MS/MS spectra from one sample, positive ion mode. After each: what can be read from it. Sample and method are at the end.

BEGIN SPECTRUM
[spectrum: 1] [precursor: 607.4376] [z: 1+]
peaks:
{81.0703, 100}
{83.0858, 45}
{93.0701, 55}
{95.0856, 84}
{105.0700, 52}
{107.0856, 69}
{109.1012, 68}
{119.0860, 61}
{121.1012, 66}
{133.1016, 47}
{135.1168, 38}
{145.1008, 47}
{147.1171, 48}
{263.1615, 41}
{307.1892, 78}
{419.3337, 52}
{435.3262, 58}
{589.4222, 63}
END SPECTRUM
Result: Fragment formulas: 109.1012 C8H13+, 107.0856 C8H11+, 95.0856 C7H11+, 81.0703 C6H9+. Tentative composition C39H59O5+. (p = 0.83). tR 7.4 min.

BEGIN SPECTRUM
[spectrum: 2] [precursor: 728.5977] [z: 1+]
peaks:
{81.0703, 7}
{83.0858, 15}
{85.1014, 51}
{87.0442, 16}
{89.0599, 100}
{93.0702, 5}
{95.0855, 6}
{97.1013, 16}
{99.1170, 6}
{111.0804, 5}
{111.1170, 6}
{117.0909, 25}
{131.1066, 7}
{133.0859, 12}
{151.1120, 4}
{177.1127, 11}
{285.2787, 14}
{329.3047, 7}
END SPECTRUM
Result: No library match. No confident formula. Low-mass fragments fit 89.0599 C4H9O2+, 87.0442 C4H7O2+, 85.1014 C6H13+. Commonly read as 89.0599 (polyethylene glycol unit), though other structures fit. tR 8.0 min.

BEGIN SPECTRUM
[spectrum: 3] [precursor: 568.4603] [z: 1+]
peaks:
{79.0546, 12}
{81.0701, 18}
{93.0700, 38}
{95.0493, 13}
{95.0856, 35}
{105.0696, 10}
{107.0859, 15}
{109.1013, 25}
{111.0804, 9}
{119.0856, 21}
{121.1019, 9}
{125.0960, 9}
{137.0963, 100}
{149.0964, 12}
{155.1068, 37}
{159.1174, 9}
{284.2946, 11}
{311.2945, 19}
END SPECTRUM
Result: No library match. Formula candidates: C33H62NO6+, score 0.46. Low-mass fragments fit 155.1068 C9H15O2+, 137.0963 C9H13O+, 93.0700 C7H9+. tR 8.3 min.

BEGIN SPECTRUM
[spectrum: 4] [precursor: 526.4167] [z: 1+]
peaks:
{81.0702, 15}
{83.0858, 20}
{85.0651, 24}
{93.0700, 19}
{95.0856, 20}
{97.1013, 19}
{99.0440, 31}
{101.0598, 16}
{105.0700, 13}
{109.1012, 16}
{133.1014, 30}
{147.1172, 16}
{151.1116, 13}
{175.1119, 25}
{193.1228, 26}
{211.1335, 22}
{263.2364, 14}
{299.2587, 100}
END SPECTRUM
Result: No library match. No confident formula. Low-mass fragments fit 99.0440 C5H7O2+, 85.0651 C5H9O+, 83.0858 C6H11+. tR 7.4 min.

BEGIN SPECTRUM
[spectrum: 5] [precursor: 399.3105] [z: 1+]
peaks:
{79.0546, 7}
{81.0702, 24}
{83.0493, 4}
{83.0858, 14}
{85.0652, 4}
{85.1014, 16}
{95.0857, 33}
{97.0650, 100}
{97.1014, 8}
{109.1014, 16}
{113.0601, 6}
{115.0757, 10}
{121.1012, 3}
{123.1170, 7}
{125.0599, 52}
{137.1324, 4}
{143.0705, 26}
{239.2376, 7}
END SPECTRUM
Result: Main product ions: 143.0705 C7H11O3+, 125.0599 C7H9O2+, 97.0650 C6H9O+, 95.0857 C7H11+. Tentative composition C23H43O5+. (p = 0.65). tR 7.7 min.

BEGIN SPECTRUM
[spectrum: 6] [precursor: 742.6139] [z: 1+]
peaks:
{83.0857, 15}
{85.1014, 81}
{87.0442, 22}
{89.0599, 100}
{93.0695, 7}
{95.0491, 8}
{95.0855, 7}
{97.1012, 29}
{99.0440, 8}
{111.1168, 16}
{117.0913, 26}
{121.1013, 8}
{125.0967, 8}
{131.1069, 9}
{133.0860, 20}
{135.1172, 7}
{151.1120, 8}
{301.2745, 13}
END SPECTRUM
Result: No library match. No confident formula. Low-mass fragments fit 97.1012 C7H13+, 89.0599 C4H9O2+, 85.1014 C6H13+. Commonly read as 89.0599 (polyethylene glycol unit), though other structures fit. tR 8.2 min.

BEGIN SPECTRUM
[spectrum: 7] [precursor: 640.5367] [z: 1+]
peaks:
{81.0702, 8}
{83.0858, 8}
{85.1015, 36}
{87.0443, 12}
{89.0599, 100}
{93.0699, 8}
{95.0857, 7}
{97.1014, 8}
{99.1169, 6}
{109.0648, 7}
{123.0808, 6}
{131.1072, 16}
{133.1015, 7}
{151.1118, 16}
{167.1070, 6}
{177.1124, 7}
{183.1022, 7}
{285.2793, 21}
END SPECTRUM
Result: Tentatively CCCCCCCCCCCCCCCOCC(C)OCC(C)OCC(C)OCCOCCOCCOCCOCCO or a related isomer (C34H70O9, [M+NH4]+). Likely class: Organooxygen compounds. A better scan would help confirm this. (p = 0.51). tR 8.2 min.

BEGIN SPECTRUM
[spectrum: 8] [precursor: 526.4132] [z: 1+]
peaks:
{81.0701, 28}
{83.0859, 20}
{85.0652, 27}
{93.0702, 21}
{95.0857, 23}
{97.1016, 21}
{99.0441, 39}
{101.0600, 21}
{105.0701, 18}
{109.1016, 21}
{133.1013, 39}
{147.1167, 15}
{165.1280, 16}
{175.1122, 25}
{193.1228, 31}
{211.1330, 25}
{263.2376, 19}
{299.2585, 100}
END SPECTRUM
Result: Ion C30H56NO6+, likely [M+NH4]+ of C30H52O6; structure open. (p = 0.88). tR 7.4 min.

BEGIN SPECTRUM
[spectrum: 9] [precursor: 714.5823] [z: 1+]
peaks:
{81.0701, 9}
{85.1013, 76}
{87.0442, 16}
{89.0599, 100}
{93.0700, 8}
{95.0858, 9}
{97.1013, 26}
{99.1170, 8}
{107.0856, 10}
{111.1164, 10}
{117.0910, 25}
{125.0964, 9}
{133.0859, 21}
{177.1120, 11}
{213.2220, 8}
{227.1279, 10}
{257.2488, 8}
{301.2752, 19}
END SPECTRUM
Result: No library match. No confident formula. Low-mass fragments fit 97.1013 C7H13+, 89.0599 C4H9O2+, 85.1013 C6H13+. Commonly read as 89.0599 (polyethylene glycol unit), though other structures fit. tR 7.8 min.

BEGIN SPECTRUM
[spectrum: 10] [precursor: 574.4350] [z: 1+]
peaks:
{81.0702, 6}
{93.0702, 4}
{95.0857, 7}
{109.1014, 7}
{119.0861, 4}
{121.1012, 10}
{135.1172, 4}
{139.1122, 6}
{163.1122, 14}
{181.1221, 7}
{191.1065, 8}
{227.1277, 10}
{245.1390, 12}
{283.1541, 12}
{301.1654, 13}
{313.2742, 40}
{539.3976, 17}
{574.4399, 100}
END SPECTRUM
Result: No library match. No confident formula. Mass differences fit H2O + NH3 to 539.3976. Low-mass fragments fit 163.1122 C11H15O+, 109.1014 C8H13+, 95.0857 C7H11+. tR 7.6 min.

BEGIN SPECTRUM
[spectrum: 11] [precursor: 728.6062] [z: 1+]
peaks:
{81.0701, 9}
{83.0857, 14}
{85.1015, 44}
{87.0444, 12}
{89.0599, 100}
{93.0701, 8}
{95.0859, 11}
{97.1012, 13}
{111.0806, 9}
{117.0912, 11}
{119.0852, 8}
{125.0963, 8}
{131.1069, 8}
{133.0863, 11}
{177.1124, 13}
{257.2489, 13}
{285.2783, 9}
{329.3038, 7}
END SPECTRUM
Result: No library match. No confident formula. Low-mass fragments fit 89.0599 C4H9O2+, 85.1015 C6H13+, 83.0857 C6H11+. Commonly read as 89.0599 (polyethylene glycol unit), though other structures fit. tR 8.0 min.

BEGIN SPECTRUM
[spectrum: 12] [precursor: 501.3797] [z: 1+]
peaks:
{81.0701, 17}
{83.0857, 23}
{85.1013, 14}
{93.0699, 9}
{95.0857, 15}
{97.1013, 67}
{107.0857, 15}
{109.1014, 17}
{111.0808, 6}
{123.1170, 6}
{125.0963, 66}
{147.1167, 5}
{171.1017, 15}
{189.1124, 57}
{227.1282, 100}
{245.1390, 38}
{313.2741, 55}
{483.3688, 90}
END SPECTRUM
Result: Fragments: 483.3688 C28H51O6+, 313.2741 C19H37O3+, 245.1390 C12H21O5+, 227.1282 C12H19O4+, 189.1124 C9H17O4+, 97.1013 C7H13+. Tentative composition C28H53O7+. tR 7.8 min.

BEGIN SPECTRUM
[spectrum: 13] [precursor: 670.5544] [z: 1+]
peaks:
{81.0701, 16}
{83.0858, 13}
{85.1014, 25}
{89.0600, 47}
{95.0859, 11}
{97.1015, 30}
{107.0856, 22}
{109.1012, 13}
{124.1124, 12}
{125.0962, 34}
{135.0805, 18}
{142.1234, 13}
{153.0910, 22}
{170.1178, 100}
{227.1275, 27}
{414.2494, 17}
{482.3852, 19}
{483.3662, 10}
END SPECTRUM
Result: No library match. Formula candidates: C39H77NO5P+, score 0.48. Low-mass fragments fit 170.1178 C9H16NO2+, 97.1015 C7H13+, 89.0600 C4H9O2+. Commonly read as 89.0600 (polyethylene glycol unit), though other structures fit. tR 7.9 min.

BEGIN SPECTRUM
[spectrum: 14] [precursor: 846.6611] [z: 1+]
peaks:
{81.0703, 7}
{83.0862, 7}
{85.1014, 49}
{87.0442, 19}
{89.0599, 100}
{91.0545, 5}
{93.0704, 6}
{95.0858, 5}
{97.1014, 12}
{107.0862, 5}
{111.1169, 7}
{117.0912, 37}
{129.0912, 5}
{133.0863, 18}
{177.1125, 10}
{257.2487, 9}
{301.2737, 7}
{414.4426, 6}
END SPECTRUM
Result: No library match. No confident formula. Low-mass fragments fit 117.0912 C6H13O2+, 89.0599 C4H9O2+, 85.1014 C6H13+. Commonly read as 89.0599 (polyethylene glycol unit), though other structures fit. tR 7.6 min.

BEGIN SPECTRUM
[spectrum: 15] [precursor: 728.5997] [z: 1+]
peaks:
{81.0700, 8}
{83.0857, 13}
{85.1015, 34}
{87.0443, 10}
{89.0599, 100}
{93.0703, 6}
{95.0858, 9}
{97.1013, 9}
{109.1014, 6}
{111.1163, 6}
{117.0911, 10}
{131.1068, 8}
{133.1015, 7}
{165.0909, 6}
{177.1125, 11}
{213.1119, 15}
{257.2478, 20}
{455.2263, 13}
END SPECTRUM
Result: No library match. Formula candidates: C42H83NO6P+, score 0.17. Low-mass fragments fit 89.0599 C4H9O2+, 85.1015 C6H13+, 83.0857 C6H11+. Commonly read as 89.0599 (polyethylene glycol unit), though other structures fit. tR 8.0 min.

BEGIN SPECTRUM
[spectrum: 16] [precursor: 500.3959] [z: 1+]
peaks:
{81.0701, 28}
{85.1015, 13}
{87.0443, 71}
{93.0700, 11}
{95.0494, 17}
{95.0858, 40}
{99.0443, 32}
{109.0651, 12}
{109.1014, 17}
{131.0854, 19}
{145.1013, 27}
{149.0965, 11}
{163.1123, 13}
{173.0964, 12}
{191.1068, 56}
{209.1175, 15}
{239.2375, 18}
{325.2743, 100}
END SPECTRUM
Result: Fragments: 325.2743 C20H37O3+, 87.0443 C4H7O2+. Ion C28H54NO6+, likely [M+NH4]+ of C28H50O6; structure open. (p = 0.89). tR 7.6 min.

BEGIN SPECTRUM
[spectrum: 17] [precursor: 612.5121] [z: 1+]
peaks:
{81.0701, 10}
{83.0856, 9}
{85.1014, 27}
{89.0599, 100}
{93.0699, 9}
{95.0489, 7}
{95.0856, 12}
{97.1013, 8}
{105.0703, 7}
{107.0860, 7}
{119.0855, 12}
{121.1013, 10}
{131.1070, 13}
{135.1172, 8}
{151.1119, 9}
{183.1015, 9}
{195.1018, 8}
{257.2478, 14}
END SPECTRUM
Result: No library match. Formula candidates: C36H71NO4P+, score 0.24. Low-mass fragments fit 131.1070 C7H15O2+, 89.0599 C4H9O2+, 85.1014 C6H13+. Commonly read as 89.0599 (polyethylene glycol unit), though other structures fit. tR 7.6 min.

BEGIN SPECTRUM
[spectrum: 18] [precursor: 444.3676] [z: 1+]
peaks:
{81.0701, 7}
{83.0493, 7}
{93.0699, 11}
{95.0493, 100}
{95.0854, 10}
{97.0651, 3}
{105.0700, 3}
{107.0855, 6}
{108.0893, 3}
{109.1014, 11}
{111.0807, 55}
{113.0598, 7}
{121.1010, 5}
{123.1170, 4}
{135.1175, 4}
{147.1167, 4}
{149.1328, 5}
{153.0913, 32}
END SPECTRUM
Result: Tentative composition C23H51NNaO5+. Another ion of the same compound would help confirm this. (p = 0.64). tR 7.8 min.

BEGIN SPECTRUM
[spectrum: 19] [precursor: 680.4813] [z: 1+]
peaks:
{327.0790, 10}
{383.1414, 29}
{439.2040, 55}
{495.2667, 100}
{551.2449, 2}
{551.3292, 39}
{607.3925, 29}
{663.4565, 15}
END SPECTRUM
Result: Peaks explained: 495.2667 C30H40O4P+, 439.2040 C26H32O4P+. [M+NH4]+ of C42H63O4P, probably Tris(2,4-di-tert-butylphenyl)phosphate, CC(C)(C)c1ccc(OP(=O)(Oc2ccc(C(C)(C)C)cc2C(C)(C)C)Oc2ccc(C(C)(C)C)cc2C(C)(C)C)c(C(C)(C)C)c1. Likely class: Organic phosphoric acids and derivatives. (p = 0.84). tR 8.6 min.
Chance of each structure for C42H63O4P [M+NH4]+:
Tris(2,4-di-tert-butylphenyl)phosphate, CC(C)(C)c1ccc(OP(=O)(Oc2ccc(C(C)(C)C)cc2C(C)(C)C)Oc2ccc(C(C)(C)C)cc2C(C)(C)C)c(C(C)(C)C)c1 0.84
other 0.16

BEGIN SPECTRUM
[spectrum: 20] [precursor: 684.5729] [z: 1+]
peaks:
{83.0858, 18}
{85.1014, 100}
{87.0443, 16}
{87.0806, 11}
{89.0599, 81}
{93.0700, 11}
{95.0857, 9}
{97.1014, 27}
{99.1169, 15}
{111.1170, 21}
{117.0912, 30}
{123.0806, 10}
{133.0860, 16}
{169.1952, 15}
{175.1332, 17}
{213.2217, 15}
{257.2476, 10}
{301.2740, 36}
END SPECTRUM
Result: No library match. No confident formula. Low-mass fragments fit 117.0912 C6H13O2+, 89.0599 C4H9O2+, 85.1014 C6H13+. Commonly read as 89.0599 (polyethylene glycol unit), though other structures fit. tR 8.1 min.

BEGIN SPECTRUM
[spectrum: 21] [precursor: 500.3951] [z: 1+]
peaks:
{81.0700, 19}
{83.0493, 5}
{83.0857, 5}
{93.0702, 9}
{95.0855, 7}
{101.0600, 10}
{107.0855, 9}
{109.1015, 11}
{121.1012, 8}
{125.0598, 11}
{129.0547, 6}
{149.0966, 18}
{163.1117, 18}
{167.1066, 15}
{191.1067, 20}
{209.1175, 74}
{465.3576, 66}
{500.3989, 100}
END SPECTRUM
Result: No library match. Formula candidates: C28H54NO6+, score 0.90. Assuming C28H54NO6+: assigned ions: 465.3576 C28H49O5+, 209.1175 C12H17O3+. Mass differences fit H2O + NH3 to 465.3576. tR 8.1 min.

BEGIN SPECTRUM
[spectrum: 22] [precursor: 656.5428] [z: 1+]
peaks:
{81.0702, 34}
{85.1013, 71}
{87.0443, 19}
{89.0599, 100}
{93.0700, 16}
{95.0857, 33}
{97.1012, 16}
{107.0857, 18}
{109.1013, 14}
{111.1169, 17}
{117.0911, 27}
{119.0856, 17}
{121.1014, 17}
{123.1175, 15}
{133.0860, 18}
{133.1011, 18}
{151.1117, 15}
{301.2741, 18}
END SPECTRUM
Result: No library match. No confident formula. Low-mass fragments fit 89.0599 C4H9O2+, 85.1013 C6H13+, 81.0702 C6H9+. Commonly read as 89.0599 (polyethylene glycol unit), though other structures fit. tR 7.6 min.

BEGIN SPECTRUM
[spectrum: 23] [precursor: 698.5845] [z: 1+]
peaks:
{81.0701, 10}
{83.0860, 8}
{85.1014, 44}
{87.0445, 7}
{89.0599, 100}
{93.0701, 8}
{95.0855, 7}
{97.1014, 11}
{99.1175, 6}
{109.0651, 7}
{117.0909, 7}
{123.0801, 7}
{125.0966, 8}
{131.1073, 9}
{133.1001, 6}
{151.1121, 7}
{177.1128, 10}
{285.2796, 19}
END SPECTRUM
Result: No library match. Formula candidates: C41H81NO5P+, score 0.17. Low-mass fragments fit 97.1014 C7H13+, 89.0599 C4H9O2+, 85.1014 C6H13+. Commonly read as 89.0599 (polyethylene glycol unit), though other structures fit. tR 8.3 min.

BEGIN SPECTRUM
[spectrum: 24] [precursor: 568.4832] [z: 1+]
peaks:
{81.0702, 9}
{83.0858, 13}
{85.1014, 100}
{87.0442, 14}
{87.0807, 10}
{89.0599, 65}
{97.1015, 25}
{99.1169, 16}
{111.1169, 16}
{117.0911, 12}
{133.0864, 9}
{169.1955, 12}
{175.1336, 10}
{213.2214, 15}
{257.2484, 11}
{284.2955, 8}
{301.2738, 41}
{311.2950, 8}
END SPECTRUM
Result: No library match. No confident formula. Low-mass fragments fit 97.1015 C7H13+, 89.0599 C4H9O2+, 85.1014 C6H13+. Commonly read as 89.0599 (polyethylene glycol unit), though other structures fit. tR 7.7 min.

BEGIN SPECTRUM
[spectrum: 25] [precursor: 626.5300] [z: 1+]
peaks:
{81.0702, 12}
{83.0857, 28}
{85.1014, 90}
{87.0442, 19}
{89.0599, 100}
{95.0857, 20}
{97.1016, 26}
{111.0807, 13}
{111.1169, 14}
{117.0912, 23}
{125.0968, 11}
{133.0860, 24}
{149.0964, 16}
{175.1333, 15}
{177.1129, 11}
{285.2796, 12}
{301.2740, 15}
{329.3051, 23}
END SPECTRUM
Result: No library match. No confident formula. Low-mass fragments fit 89.0599 C4H9O2+, 85.1014 C6H13+, 83.0857 C6H11+. Commonly read as 89.0599 (polyethylene glycol unit), though other structures fit. tR 7.9 min.

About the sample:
Organism listed for the study: Homo sapiens
Instrument: Q Exactive
Study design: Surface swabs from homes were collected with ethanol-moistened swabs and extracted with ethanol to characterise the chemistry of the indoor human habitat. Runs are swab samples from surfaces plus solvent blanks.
Extract: ethanol
Setting: house
Material: surface swab
Data set: Homechem LCMS data
